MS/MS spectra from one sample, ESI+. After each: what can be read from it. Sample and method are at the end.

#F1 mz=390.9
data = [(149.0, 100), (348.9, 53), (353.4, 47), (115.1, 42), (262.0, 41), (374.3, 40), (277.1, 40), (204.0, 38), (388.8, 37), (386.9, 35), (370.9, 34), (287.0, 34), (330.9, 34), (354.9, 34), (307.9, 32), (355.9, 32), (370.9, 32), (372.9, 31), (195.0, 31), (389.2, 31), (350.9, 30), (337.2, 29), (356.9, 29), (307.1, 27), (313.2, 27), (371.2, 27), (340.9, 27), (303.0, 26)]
Reads as inorganic or metal-containing ion. (p = 0.65). Eluted at 180 s.

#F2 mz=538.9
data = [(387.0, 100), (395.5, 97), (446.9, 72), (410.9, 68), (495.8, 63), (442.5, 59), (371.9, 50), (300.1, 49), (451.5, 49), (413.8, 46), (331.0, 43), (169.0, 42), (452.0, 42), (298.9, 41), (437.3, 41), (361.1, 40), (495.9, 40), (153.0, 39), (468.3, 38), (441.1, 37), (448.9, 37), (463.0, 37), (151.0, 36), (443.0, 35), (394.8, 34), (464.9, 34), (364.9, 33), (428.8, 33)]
Reads as inorganic or metal-containing ion. (p = 0.65). Eluted at 182 s.

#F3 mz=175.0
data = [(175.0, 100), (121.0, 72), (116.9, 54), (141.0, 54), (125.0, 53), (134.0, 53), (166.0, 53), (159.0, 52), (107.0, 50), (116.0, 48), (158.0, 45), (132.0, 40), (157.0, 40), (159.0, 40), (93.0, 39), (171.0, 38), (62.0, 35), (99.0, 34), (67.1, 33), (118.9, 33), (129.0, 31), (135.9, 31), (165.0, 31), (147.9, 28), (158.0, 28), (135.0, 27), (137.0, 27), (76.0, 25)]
Reads as inorganic or metal-containing ion. (p = 0.65). Eluted at 183 s.

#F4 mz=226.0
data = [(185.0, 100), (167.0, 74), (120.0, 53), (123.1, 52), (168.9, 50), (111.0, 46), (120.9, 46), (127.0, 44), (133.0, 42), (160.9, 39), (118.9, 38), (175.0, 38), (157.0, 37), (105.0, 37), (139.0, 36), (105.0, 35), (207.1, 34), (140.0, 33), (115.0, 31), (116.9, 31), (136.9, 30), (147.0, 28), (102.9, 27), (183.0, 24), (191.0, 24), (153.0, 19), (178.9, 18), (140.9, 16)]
Reads as inorganic or metal-containing ion. (p = 0.65). Eluted at 185 s.

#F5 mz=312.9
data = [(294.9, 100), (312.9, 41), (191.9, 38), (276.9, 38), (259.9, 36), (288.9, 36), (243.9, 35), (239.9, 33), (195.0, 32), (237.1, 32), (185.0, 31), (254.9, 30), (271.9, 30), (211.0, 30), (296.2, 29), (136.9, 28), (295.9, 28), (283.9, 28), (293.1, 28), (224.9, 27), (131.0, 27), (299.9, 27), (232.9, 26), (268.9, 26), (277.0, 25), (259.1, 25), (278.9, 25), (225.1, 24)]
Reads as inorganic or metal-containing ion. (p = 0.65). Eluted at 185 s.

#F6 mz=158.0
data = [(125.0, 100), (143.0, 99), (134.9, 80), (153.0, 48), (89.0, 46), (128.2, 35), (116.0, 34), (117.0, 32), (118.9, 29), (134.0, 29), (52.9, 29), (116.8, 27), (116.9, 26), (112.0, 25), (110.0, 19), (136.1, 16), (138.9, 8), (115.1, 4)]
Reads as inorganic or metal-containing ion. (p = 0.65). Eluted at 189 s.

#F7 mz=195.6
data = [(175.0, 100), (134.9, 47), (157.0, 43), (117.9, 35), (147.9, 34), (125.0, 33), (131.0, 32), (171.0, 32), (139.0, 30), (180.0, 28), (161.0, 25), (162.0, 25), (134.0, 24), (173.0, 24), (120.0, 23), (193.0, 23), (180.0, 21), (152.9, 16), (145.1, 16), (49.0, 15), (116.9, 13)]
Reads as inorganic or metal-containing ion. (p = 0.65). Eluted at 199 s.

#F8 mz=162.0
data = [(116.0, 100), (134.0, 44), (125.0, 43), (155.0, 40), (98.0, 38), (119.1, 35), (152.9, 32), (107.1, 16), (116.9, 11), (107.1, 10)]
Reads as inorganic or metal-containing ion. (p = 0.65). Eluted at 200 s.

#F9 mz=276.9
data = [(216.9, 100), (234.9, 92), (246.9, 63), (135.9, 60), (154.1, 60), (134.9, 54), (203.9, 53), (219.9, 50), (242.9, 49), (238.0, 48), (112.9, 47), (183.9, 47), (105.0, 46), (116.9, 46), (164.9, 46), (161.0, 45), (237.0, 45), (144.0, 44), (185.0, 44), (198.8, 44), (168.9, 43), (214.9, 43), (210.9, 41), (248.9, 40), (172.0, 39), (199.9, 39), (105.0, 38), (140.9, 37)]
Reads as inorganic or metal-containing ion. (p = 0.65). Eluted at 204 s.

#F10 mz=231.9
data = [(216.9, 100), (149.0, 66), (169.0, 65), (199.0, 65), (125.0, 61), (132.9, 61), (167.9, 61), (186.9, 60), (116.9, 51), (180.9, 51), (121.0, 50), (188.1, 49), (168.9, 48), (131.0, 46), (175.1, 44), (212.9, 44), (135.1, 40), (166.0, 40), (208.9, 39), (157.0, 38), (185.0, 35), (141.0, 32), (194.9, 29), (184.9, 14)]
Reads as inorganic or metal-containing ion. (p = 0.65). Eluted at 205 s.

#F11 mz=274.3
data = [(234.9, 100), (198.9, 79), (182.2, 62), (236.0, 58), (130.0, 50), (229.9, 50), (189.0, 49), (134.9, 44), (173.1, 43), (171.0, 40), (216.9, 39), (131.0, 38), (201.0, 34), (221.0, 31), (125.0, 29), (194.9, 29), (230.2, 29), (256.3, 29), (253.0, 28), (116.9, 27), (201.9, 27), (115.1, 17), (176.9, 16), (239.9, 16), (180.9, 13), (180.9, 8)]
Ion formula probably C16H36NO2+. A better scan would help confirm this. Eluted at 209 s.

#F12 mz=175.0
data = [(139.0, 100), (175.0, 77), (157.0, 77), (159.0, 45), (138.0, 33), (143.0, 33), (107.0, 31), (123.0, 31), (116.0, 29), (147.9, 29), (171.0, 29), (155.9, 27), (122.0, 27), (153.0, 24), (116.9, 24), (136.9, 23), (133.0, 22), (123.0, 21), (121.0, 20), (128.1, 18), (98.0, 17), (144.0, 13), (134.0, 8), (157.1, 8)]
Reads as inorganic or metal-containing ion. (p = 0.65). Eluted at 213 s.

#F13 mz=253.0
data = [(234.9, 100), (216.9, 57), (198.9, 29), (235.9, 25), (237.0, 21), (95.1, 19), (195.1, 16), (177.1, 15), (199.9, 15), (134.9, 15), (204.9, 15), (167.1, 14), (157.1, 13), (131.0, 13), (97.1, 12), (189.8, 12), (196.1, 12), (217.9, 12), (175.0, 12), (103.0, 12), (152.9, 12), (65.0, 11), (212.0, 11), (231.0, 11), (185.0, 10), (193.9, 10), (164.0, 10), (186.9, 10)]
Reads as inorganic or metal-containing ion. (p = 0.65). Eluted at 213 s.

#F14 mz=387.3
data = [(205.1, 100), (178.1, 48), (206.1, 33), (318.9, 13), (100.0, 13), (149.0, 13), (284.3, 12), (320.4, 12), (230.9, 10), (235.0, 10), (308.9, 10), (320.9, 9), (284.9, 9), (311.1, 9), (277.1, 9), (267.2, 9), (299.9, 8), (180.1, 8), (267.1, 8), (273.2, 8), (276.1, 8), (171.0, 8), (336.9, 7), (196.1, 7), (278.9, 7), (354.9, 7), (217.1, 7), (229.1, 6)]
The ion is C20H36N4NaO2+. A better scan would help confirm this. (p = 0.92). Eluted at 214 s.

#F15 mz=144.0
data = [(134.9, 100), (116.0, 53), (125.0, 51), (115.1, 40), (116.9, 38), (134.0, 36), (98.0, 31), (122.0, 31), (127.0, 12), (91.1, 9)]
Reads as inorganic or metal-containing ion. (p = 0.65). Eluted at 227 s.

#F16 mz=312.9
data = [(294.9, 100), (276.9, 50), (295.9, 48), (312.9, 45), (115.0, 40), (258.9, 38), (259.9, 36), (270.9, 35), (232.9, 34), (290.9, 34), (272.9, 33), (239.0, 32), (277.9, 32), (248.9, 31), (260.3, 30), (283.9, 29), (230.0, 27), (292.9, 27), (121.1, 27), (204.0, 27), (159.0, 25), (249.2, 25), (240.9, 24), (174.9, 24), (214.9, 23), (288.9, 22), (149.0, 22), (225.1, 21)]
Reads as inorganic or metal-containing ion. (p = 0.65). Eluted at 228 s.

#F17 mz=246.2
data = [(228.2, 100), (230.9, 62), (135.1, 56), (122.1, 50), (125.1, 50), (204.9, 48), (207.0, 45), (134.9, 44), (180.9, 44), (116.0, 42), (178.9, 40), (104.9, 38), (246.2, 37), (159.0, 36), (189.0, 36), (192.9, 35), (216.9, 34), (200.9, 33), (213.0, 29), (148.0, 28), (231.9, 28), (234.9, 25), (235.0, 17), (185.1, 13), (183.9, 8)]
Ion formula probably C14H32NO2+. Eluted at 234 s.

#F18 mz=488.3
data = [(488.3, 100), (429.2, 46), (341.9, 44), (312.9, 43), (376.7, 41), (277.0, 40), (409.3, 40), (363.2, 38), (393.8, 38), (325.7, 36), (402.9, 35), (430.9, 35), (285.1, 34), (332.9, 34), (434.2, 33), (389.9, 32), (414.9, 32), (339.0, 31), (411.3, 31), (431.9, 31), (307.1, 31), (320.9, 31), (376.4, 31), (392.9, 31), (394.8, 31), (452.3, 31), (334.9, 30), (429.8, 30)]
Ion formula probably C26H43NNaO6+. This ion alone may not settle the call. Eluted at 240 s.

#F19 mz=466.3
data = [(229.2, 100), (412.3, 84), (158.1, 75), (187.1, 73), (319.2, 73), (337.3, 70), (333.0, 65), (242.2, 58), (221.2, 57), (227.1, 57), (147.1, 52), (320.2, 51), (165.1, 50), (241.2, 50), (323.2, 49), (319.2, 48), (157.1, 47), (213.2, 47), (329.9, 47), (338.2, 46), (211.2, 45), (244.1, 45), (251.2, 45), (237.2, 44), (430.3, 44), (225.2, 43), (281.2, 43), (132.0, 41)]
Ion formula probably C26H44NO6+. Eluted at 244 s.

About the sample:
Species named by the depositors: Bryozoan and Tunicates
MS platform: maXis
Preparation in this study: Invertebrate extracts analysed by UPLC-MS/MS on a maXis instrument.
Study design: Extracts of bryozoan and tunicate invertebrates from a reef were profiled by UPLC-MS/MS for molecular networking.
Method: UPLC-MS/MS, maXis
Material: invertebrate extract (bryozoan or tunicate)
Study: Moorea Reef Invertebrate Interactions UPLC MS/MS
Keywords: SILAC, Yeast
